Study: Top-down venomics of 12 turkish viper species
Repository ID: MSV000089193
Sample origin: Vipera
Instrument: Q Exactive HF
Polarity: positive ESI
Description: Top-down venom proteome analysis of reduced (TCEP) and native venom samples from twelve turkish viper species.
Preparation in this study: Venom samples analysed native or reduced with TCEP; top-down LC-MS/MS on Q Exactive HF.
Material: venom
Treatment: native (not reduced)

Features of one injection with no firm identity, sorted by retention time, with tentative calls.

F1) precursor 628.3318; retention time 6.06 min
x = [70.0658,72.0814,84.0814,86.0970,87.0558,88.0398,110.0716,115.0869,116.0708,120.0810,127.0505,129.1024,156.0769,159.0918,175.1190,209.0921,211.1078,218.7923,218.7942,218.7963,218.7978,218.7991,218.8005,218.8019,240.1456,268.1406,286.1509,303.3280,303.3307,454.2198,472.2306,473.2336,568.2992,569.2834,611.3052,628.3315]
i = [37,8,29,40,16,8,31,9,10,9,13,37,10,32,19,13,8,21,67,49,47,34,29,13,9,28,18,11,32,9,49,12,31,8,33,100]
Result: Fragments with one fitting formula: 159.0918 C10H11N2+, 156.0769 C6H10N3O2+, 129.1024 C6H13N2O+, 127.0505 C5H7N2O2+, 120.0810 C8H10N+, 116.0708 C5H10NO2+, 115.0869 C5H11N2O+, 110.0716 C5H8N3+, 88.0398 C3H6NO2+, 87.0558 C3H7N2O+, 86.0970 C5H12N+, 84.0814 C5H10N+, 72.0814 C4H10N+, 70.0658 C4H8N+. Formula: undetermined. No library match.

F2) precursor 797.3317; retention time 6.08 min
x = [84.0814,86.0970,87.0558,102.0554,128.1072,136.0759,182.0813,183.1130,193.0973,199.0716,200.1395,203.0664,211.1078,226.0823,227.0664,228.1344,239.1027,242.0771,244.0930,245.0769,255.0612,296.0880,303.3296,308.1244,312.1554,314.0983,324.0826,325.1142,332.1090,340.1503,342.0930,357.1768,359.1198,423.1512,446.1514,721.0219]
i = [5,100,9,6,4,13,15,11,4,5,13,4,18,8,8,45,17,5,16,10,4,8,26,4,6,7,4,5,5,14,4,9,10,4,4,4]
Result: Fragments with one fitting formula: 136.0759 C8H10NO+, 102.0554 C4H8NO2+, 87.0558 C3H7N2O+, 86.0970 C5H12N+, 84.0814 C5H10N+. Formula: undetermined. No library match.

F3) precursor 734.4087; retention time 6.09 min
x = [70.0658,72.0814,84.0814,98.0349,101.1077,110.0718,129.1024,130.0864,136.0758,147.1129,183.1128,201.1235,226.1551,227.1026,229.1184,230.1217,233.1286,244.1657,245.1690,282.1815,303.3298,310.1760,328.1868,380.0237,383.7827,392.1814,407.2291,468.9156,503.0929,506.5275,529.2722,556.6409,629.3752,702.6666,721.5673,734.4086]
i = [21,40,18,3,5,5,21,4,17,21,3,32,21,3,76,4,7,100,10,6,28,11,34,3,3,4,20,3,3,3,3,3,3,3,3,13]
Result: Fragments with one fitting formula: 147.1129 C6H15N2O2+, 136.0758 C8H10NO+, 129.1024 C6H13N2O+, 84.0814 C5H10N+, 72.0814 C4H10N+, 70.0658 C4H8N+. Formula: undetermined. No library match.
